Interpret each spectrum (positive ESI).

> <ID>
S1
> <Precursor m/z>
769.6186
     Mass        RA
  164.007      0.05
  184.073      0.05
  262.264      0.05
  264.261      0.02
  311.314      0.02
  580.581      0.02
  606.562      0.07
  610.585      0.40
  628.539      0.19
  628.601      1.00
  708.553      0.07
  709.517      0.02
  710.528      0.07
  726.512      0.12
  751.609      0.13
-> Mass differences fit H2O to 751.609, C2H8NO4P to 628.601. Tentatively the lipid PE-Cer 42:3;O2 (C44H85N2O6P, [M+H]+). Eluted at 7.4 min.

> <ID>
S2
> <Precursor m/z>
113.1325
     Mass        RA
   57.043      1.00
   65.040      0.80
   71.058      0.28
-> Tentative composition C8H17+. Eluted at 4.1 min.

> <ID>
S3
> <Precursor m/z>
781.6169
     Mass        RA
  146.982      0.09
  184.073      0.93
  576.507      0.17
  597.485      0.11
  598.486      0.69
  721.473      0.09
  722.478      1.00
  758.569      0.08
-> The ion is C45H86N2O6P+. Likely class: Sphingolipids. Eluted at 6.3 min.

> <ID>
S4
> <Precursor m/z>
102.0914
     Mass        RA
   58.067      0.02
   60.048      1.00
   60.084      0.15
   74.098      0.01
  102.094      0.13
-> Tentative composition C5H12NO+. Much of the strong signal is not assigned to this ion. Eluted at 5.0 min.

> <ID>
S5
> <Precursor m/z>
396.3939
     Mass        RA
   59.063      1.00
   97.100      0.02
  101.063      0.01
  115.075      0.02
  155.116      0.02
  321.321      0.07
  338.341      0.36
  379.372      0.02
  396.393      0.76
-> Tentative composition C24H50N3O+. This ion alone may not settle the call. Eluted at 4.6 min.

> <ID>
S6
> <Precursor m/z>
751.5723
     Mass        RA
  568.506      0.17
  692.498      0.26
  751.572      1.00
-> Mass differences fit C3H9N to 692.498. Lipid SM 36:2;O2 (C41H81N2O6P, [M+Na]+); chains and positions are not fixed. Eluted at 6.0 min.

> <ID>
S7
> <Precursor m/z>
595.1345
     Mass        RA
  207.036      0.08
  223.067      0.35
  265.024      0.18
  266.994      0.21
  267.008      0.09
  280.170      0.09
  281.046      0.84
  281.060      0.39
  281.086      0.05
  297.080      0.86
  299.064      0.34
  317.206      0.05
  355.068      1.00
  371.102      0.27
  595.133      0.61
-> Likely siloxane background ion. Eluted at 5.4 min.

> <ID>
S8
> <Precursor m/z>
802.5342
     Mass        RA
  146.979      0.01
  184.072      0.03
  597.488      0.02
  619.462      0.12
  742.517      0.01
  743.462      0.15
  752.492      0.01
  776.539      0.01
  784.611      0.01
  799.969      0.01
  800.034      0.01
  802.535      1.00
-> Mass differences fit C3H9N to 743.462. Likely the lipid PC 36:5 (C44H78NO8P, [M+Na]+). Eluted at 5.5 min.

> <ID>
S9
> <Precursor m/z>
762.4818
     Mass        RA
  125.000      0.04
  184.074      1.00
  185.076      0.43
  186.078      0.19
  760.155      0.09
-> Likely the lipid PE O-36:5 (C41H74NO7P, [M+K]+). This ion alone may not settle the call. Eluted at 6.7 min.

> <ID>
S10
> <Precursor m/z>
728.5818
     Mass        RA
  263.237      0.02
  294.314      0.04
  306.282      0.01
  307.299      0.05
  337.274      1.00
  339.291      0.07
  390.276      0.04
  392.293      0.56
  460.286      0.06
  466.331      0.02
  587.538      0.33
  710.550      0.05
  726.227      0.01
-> Ranked ion formulas (unconfirmed): C45H78NO6+, score 0.70. If right, neutral C45H74O6, [M+NH4]+. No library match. Eluted at 7.3 min.

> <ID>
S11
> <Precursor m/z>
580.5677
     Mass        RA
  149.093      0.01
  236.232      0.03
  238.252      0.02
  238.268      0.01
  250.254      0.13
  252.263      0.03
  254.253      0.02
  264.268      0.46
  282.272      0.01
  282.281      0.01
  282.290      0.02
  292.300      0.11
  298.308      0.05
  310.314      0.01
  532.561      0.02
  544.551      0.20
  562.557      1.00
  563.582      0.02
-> Mass differences fit H2O to 562.557. Tentatively the lipid Cer 37:1;O2 (C37H73NO3, [M+H]+). Eluted at 7.8 min.

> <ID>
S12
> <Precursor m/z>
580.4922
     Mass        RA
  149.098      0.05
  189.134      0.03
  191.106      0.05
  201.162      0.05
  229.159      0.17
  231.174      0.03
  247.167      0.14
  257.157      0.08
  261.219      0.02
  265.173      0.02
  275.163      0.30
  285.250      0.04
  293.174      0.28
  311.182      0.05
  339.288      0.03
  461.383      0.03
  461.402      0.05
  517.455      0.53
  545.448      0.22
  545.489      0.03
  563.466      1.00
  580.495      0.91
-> Mass differences fit NH3 to 563.466. Tentative composition C35H66NO5+. This ion alone may not settle the call. Eluted at 6.8 min.

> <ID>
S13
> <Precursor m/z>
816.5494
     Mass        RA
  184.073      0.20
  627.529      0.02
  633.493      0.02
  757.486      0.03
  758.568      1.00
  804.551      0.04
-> Tentative composition C45H80NNaO8P+. Eluted at 6.1 min.

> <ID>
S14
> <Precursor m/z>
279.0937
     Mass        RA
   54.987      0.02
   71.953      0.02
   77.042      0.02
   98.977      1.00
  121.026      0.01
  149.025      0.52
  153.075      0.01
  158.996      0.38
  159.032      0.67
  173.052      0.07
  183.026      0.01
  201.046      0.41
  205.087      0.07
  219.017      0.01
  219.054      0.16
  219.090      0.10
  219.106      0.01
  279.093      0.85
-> Mass differences fit C6H6 to 201.046. The ion is C18H16OP+. Much of the strong signal is not assigned to this ion. Eluted at 5.2 min.

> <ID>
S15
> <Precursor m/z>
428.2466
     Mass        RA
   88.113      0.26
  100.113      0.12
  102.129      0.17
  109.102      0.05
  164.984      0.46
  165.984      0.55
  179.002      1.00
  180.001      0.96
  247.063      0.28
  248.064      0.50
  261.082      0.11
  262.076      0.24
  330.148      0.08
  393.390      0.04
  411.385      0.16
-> By mass alone: 109.102 C8H13+, 100.113 C6H14N+. No formula scored well. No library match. Eluted at 4.6 min.

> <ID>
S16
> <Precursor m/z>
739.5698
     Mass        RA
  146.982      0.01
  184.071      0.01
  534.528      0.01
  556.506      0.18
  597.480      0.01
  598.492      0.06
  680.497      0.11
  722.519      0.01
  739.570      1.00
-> Mass differences fit C3H9N to 680.497. Ion C40H81N2NaO6P+, likely [M+Na]+ of C40H81N2O6P; structure open. Likely class: Sphingolipids. Eluted at 5.7 min.

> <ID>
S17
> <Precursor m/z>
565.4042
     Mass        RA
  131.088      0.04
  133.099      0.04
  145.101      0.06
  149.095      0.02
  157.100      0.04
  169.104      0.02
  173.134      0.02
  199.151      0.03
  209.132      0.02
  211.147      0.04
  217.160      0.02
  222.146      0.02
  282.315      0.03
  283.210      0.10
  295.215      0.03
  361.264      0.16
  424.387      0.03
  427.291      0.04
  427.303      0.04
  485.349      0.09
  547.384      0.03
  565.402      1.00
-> Mass differences fit C2H8NO4P to 424.387. By mass alone: 145.101 C11H13+. No formula scored well. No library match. Eluted at 4.3 min.

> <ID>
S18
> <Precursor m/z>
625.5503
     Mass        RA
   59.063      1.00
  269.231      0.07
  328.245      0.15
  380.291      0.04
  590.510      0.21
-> The ion is C37H73N2O5+. This ion alone may not settle the call. Eluted at 7.5 min.

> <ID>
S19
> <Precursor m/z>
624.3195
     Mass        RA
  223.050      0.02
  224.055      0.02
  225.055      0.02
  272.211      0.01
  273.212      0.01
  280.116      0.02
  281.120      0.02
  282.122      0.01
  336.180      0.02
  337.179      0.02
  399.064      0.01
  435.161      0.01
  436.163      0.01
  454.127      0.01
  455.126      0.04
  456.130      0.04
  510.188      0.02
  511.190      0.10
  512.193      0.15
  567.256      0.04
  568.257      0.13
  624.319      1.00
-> Mass differences fit C4H8 to 568.257. Ranked ion formulas (unconfirmed): C32H50NO9S+, score 0.11. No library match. Eluted at 4.8 min.

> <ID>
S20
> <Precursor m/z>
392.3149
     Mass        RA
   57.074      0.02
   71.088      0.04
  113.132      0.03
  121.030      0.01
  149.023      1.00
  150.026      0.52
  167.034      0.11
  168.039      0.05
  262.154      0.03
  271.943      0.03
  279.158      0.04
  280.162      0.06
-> Tentative composition C24H42NO3+. The call may need more than this one scan. Eluted at 7.8 min.

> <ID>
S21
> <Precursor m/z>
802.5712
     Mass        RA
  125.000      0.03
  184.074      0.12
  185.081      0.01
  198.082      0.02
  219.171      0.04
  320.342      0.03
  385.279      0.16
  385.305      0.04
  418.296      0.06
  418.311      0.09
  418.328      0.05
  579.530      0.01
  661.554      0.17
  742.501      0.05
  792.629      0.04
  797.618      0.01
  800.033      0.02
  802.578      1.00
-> Mass differences fit C2H8NO4P to 661.554. The ion is C47H81NO7P+. Likely class: Glycerophospholipids. Eluted at 7.2 min.

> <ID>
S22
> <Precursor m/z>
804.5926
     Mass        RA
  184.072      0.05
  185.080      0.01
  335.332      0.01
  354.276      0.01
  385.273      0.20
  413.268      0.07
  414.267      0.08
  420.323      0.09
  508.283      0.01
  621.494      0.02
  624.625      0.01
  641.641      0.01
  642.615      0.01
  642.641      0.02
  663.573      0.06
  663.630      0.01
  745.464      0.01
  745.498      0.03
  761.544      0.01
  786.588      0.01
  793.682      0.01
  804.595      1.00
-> Mass differences fit C2H8NO4P to 663.573. Tentative composition C47H83NO7P+. Likely class: Glycerophospholipids. This scan alone may not settle the call. Eluted at 7.7 min.

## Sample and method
Organism listed for the study: Homo sapiens
Data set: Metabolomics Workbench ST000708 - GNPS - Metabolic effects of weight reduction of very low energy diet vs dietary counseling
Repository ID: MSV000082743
